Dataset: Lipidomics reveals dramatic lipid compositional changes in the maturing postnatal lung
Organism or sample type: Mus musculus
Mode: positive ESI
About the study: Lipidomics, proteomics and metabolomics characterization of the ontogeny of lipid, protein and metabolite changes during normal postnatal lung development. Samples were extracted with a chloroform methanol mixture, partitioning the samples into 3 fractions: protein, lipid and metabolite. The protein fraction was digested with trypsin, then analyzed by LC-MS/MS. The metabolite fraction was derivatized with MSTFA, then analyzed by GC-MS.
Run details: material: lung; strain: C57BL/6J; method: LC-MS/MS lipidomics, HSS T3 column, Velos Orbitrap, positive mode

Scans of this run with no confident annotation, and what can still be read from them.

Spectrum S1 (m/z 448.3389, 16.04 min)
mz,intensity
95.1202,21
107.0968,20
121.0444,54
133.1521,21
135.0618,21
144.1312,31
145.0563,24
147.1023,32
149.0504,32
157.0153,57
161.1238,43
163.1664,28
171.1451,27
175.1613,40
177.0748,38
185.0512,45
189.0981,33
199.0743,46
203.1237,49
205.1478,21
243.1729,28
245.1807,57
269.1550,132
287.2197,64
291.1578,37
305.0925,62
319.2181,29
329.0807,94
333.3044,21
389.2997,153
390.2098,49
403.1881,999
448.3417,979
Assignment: Ion formula probably C27H46NO4+. A better scan would help confirm this. Much of the strong signal is not assigned to this ion.

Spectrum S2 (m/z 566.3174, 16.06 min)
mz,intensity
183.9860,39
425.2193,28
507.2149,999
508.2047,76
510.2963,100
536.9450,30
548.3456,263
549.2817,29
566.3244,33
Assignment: The ion is C28H50NNaO7P+. A better scan would help confirm this. Much of the strong signal is not assigned to this ion.

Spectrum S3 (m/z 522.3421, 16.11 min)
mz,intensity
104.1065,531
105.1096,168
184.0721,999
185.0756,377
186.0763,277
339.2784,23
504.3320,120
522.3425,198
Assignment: Mass differences fit H2O to 504.3320. Fragments with one fitting formula: 104.1065 C5H14NO+. Formula: undetermined. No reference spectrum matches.

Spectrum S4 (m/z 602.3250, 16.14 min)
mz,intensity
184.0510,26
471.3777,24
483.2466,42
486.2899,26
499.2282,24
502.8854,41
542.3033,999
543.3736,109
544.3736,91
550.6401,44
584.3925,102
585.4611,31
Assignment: Candidate ion formulas, none certain: C26H53NO12P+ (39% of fragment height). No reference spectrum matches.

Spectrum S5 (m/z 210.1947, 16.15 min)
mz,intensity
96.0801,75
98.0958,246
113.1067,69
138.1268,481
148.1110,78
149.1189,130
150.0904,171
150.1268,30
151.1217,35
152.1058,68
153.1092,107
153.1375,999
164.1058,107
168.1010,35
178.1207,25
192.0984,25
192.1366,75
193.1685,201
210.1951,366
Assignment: Ion C12H24N3+, likely [M+H]+ of C12H23N3; structure open.
Annotated peaks: 96.0801 = C6H10N+ | 98.0958 = C6H12N+ | 113.1067 = C6H13N2+ | 138.1268 = C9H16N+ | 149.1189 = C10H15N+• | 153.1375 = C9H17N2+ | 193.1685 = C12H21N2+ | 210.1951 = precursor

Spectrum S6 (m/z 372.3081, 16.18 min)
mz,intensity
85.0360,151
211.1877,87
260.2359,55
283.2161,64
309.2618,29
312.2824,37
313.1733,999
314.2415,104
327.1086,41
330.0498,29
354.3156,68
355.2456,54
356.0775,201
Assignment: Ion formula probably C21H42NO4+. Much of the strong signal is not assigned to this ion.

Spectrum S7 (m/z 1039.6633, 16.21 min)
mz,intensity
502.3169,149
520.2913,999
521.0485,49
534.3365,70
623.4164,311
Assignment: Ion formula probably C52H101N2O14P2+. A better scan would help confirm this. Much of the strong signal is not assigned to this ion.

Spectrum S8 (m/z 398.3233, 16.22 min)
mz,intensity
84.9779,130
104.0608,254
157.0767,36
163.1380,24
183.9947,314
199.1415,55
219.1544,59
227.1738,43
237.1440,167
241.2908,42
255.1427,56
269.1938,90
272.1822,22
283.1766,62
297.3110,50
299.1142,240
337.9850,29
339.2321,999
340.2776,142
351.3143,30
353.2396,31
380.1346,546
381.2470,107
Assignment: The ion is C23H44NO4+. A better scan would help confirm this. Much of the strong signal is not assigned to this ion.

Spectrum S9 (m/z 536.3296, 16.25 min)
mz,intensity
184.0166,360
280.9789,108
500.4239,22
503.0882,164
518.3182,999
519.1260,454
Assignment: The ion is C26H51NO8P+. A better scan would help confirm this.

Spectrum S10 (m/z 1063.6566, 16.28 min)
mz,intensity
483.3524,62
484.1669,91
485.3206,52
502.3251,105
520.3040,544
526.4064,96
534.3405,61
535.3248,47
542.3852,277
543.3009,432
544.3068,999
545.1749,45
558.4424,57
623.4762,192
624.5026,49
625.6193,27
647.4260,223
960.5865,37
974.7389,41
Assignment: Ion formula probably C52H100N2NaO14P2+. The selected precursor is its M+2 isotope peak.

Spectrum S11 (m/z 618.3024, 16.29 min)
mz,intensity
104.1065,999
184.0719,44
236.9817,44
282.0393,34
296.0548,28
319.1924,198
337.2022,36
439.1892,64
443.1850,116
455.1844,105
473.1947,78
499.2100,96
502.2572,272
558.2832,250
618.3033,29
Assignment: Mass differences fit C2H4O2 to 558.2832. Fragments with one fitting formula: 104.1065 C5H14NO+. Formula: undetermined. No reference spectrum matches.

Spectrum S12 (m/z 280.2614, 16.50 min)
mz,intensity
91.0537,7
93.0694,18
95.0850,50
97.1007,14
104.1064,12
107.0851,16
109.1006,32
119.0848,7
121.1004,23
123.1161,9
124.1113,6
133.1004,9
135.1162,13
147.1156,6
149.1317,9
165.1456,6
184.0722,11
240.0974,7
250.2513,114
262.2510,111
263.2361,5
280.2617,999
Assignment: A weak lead: SPB 18:2;O2, C18H35NO2, [M+H-H2O]+.
Annotated peaks: 91.0537 = C7H7+ | 93.0694 = C7H9+ | 95.0850 = C7H11+ | 97.1007 = C7H13+ | 104.1064 = C5H14NO+ | 107.0851 = C8H11+ | 109.1006 = C8H13+ | 119.0848 = C9H11+ | 121.1004 = C9H13+ | 123.1161 = C9H15+ | 124.1113 = C8H14N+ | 133.1004 = C10H13+ | 135.1162 = C10H15+ | 147.1156 = C11H15+ | 149.1317 = C11H17+ | 250.2513 = C17H32N+ | 262.2510 = C18H32N+ | 263.2361 = C18H31O+ | 280.2617 = precursor

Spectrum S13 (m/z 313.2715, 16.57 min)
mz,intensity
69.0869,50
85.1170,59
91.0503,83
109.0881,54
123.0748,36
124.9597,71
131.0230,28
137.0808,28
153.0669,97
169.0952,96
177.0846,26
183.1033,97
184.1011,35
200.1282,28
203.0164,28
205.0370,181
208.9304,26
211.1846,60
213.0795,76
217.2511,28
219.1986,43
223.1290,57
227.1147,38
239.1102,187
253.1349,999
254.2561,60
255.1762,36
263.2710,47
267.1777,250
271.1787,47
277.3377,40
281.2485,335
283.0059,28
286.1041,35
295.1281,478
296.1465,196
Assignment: Ion formula probably C19H37O3+. A better scan would help confirm this. Much of the strong signal is not assigned to this ion.

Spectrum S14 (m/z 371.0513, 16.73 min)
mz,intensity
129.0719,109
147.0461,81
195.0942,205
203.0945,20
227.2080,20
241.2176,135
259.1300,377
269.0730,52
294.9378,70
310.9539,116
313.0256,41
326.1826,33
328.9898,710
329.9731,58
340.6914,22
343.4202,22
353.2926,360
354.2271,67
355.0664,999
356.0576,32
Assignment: Reads as metal adduct ion. A better scan would help confirm this.

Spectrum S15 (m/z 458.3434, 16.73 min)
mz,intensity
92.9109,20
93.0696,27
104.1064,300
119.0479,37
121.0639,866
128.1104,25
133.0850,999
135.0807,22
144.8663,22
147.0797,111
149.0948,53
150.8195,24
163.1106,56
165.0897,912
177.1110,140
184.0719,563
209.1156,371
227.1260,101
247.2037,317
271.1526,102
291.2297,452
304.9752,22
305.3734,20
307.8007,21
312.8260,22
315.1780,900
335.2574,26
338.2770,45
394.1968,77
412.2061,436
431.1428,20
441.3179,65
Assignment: Candidate ion formulas, none certain: C25H48NO6+ (82% of fragment height). If C25H48NO6+: peaks explained: 441.3179 C25H45O6+, 315.1780 C16H27O6+, 271.1526 C14H23O5+, 247.2037 C17H27O+, 227.1260 C12H19O4+, 209.1156 C12H17O3+, 165.0897 C10H13O2+, 163.1106 C11H15O+, 149.0948 C10H13O+, 147.0797 C10H11O+, 121.0639 C8H9O+. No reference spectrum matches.

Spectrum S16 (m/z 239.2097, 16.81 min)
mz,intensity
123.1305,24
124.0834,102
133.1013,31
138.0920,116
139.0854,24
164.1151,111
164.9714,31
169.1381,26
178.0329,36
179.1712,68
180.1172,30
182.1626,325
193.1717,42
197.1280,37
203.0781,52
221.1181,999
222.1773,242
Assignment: The ion is C14H27N2O+. A better scan would help confirm this. Much of the strong signal is not assigned to this ion.
